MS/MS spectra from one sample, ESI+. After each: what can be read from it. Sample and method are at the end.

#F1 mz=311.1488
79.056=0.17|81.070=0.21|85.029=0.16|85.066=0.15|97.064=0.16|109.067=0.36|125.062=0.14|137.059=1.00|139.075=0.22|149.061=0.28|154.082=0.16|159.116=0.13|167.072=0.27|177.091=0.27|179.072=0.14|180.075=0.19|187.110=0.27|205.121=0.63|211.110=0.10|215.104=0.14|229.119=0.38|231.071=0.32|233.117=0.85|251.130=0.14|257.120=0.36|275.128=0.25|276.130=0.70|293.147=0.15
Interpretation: Ion C16H23O6+, likely [M+H]+ of C16H22O6; structure open. (p = 0.82). Eluted at 228 s.
Assigned peaks: 275.128: C16H19O4+ loss of 2 H2O; 257.120: C16H17O3+ loss of 3 H2O; 251.130: C14H19O4+ loss of C2H4O2; 233.117: C14H17O3+ loss of C2H6O3; 179.072: C10H11O3+ loss of C6H12O3; 177.091: C11H13O2+ loss of C5H10O4; 167.072: C9H11O3+ loss of C7H12O3; 149.061: C9H9O2+ loss of C7H14O4; 137.059: C8H9O2+ loss of C8H14O4; 109.067: C7H9O+; 97.064: C6H9O+; 85.066: C5H9O+; 85.029: C4H5O2+; 81.070: C6H9+; 79.056: C6H7+

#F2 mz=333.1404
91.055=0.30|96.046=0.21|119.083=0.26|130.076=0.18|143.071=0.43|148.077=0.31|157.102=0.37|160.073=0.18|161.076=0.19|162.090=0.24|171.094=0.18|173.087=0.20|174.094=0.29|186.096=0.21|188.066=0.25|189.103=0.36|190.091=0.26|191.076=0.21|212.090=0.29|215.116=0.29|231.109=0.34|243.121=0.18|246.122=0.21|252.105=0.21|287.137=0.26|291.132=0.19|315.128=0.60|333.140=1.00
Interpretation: Mass differences fit C2H2O to 291.132, CH2O2 to 287.137. Low-mass fragments fit 157.102 C12H13+, 91.055 C7H7+. Often a marker: 91.055 (benzyl or tropylium); isomers are possible. Eluted at 229 s.

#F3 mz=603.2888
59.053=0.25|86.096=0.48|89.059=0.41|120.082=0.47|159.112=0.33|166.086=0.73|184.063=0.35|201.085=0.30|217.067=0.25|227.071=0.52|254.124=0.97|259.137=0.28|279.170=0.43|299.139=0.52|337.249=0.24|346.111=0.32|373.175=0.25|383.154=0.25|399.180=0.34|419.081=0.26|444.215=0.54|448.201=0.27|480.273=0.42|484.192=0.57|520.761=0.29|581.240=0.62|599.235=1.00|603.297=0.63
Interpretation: Low-mass fragments fit 120.082 C8H10N+, 89.059 C4H9O2+, 86.096 C5H12N+. Often a marker: 120.082 (phenylalanine immonium), 89.059 (polyethylene glycol unit), 86.096 (leucine or isoleucine immonium); isomers are possible. Eluted at 230 s.

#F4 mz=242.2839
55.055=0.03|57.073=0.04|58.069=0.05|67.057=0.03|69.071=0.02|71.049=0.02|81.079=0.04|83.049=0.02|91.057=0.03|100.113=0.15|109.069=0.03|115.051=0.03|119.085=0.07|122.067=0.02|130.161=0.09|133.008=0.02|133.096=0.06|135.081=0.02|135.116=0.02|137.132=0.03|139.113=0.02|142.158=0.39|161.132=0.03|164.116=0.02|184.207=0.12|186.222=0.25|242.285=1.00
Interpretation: The ion is C16H36N+. Eluted at 231 s.

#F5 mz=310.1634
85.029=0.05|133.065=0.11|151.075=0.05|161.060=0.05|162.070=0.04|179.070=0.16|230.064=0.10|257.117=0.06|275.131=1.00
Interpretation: Ion formula probably C16H24NO5+. (p = 0.60). Eluted at 231 s.
Assigned peaks: 275.131: C16H19O4+ loss of H2O + NH3; 257.117: C16H17O3+ loss of 2 H2O + NH3; 179.070: C10H11O3+ loss of C6H13NO2; 161.060: C10H9O2+ loss of C6H15NO3; 151.075: C9H11O2+ loss of C7H13NO3; 133.065: C9H9O+ loss of C7H15NO4; 85.029: C4H5O2+

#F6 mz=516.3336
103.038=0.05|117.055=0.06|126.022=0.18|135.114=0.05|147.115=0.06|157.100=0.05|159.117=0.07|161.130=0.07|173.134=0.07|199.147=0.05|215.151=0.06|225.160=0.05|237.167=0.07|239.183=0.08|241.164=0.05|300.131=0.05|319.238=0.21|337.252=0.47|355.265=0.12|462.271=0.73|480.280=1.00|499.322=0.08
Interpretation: Low-mass fragments fit 173.134 C13H17+, 117.055 C5H9O3+. Eluted at 232 s.

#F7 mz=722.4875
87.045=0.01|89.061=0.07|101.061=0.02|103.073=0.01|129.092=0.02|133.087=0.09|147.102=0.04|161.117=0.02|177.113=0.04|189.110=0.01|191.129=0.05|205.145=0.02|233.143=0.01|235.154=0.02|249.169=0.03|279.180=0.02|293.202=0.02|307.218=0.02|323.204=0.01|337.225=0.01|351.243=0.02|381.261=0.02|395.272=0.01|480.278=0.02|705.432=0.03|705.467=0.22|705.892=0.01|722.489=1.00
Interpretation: Mass differences fit NH3 to 705.467. Low-mass fragments fit 89.061 C4H9O2+, 87.045 C4H7O2+. Often a marker: 89.061 (polyethylene glycol unit); isomers are possible. Eluted at 233 s.

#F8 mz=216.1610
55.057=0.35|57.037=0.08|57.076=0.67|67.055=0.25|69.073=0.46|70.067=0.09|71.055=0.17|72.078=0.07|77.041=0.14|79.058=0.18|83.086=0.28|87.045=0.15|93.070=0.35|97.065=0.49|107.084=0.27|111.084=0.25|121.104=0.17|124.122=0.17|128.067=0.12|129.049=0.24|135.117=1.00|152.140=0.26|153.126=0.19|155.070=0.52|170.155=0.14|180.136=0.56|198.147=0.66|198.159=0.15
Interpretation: Mass differences fit CH2O2 to 170.155. Low-mass fragments fit 87.045 C4H7O2+, 83.086 C6H11+, 70.067 C4H8N+, 67.055 C5H7+. Eluted at 235 s.

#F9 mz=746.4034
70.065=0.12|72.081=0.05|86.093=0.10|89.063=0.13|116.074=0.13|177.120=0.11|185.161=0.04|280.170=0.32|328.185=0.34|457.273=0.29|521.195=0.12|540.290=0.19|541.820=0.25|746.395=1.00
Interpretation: Low-mass fragments fit 72.081 C4H10N+, 70.065 C4H8N+. Often a marker: 70.065 (proline immonium); isomers are possible. Eluted at 238 s.

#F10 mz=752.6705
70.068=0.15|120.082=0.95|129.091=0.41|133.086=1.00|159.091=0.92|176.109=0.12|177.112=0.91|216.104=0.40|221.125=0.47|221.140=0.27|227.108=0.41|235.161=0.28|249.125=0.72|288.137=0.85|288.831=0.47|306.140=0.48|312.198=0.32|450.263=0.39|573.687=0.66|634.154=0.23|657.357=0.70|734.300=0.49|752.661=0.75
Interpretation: Low-mass fragments fit 120.082 C8H10N+. Often a marker: 120.082 (phenylalanine immonium); isomers are possible. Tentative formulas, best first: C46H90NO6+, score 0.08. Eluted at 239 s.

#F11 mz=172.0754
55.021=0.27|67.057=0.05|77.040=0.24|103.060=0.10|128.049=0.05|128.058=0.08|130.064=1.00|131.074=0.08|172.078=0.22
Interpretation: Ion formula probably C11H10NO+. The call may need more than this one scan. Eluted at 240 s.

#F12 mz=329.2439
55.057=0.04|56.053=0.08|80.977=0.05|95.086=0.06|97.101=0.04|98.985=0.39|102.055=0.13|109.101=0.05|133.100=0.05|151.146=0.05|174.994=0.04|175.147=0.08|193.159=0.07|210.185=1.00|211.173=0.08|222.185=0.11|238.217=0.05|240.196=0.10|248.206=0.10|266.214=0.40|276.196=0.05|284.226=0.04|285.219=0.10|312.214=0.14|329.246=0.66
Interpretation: Low-mass fragments fit 102.055 C4H8NO2+, 95.086 C7H11+. Eluted at 241 s.

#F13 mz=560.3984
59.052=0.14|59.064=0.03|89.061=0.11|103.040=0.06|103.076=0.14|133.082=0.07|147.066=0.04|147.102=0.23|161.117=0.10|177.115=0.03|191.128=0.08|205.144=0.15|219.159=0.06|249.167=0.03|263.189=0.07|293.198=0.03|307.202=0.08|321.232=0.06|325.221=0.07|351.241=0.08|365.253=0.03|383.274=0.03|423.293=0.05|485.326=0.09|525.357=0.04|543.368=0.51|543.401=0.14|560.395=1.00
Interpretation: Low-mass fragments fit 103.040 C4H7O3+, 89.061 C4H9O2+. Often a marker: 89.061 (polyethylene glycol unit); isomers are possible. Eluted at 245 s.

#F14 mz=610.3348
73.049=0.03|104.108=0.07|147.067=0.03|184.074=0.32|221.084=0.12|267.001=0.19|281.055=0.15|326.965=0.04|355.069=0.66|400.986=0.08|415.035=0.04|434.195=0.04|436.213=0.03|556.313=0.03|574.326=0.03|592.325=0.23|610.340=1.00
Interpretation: Mass differences fit H2O to 592.325. Low-mass fragments fit 104.108 C5H14NO+. Eluted at 245 s.

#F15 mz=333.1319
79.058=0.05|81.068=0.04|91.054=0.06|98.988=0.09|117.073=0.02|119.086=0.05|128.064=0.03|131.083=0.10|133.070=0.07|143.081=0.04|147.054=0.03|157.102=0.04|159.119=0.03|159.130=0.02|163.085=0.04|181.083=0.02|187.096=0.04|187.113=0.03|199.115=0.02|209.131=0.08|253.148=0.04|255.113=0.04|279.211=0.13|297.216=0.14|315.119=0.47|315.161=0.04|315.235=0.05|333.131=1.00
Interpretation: Low-mass fragments fit 157.102 C12H13+, 119.086 C9H11+, 91.054 C7H7+. Eluted at 248 s.

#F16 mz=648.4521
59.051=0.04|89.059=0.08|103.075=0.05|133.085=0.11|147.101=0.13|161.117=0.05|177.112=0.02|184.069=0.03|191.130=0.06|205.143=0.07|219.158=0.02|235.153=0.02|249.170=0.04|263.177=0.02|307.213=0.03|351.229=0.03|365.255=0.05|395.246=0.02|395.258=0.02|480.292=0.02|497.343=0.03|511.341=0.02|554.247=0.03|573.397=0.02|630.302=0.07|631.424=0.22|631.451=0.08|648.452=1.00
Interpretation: Low-mass fragments fit 89.059 C4H9O2+. Often a marker: 89.059 (polyethylene glycol unit); isomers are possible. Eluted at 248 s.

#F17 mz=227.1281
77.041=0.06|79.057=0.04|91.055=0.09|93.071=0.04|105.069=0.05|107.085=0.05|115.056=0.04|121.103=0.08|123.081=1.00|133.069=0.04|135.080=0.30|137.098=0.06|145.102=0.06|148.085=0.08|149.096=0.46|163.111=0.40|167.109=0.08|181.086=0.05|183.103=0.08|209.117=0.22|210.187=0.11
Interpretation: Ion C12H19O4+, likely [M+H]+ of C12H18O4; structure open. (p = 0.80). Eluted at 249 s.
Assigned peaks: 209.117: C12H17O3+ loss of H2O; 183.103: C10H15O3+ loss of C2H4O; 181.086: C10H13O3+ loss of C2H6O; 167.109: C10H15O2+ loss of C2H4O2; 163.111: C11H15O+ loss of CH2O2 + H2O; 149.096: C10H13O+ loss of C2H6O3; 145.102: C11H13+ loss of CH6O4; 137.098: C9H13O+ loss of C3H6O3; 135.080: C9H11O+ loss of C3H8O3; 123.081: C8H11O+ loss of C4H8O3; 121.103: C9H13+ loss of C3H6O4; 115.056: C9H7+ loss of C3H12O4; 107.085: C8H11+ loss of C4H8O4; 105.069: C8H9+ loss of C4H10O4; 93.071: C7H9+ loss of C5H10O4; 91.055: C7H7+ loss of C5H12O4
Chance of each structure for C12H18O4 [M+H]+: 12-hydroxyjasmonic acid, O=C(O)CC1CCC(=O)C1CC=CCCO, p=0.10; Cc1c(CCC(=O)O)oc(CC(C)O)c1C (in silico), p=0.03; other, p=0.87

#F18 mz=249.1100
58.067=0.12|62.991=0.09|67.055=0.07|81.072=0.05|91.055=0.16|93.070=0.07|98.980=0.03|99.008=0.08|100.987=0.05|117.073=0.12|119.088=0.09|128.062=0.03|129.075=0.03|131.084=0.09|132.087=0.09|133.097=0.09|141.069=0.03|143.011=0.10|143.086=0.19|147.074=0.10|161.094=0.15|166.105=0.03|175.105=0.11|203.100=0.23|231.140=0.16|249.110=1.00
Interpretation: The ion is C12H18NaO4+. Another ion of the same compound would help confirm this. Eluted at 249 s.

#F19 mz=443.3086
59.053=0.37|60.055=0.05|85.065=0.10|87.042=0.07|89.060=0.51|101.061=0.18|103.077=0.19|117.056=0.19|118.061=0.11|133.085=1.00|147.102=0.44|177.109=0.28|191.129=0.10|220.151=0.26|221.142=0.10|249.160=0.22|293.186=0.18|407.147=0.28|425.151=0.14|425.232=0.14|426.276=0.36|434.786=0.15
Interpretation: Low-mass fragments fit 103.077 C5H11O2+, 101.061 C5H9O2+, 89.060 C4H9O2+. Often a marker: 89.060 (polyethylene glycol unit); isomers are possible. Eluted at 250 s.

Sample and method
Organism or sample type: Homo sapiens
Instrument: Q-Tof Premier
Study design: Serum metabolomics of human samples analysed by LC-MS on a Q-Tof Premier.
Material: serum
Method: Q-Tof Premier
Project: serum metabolomics
Keywords: serum, metabolomics
Accession: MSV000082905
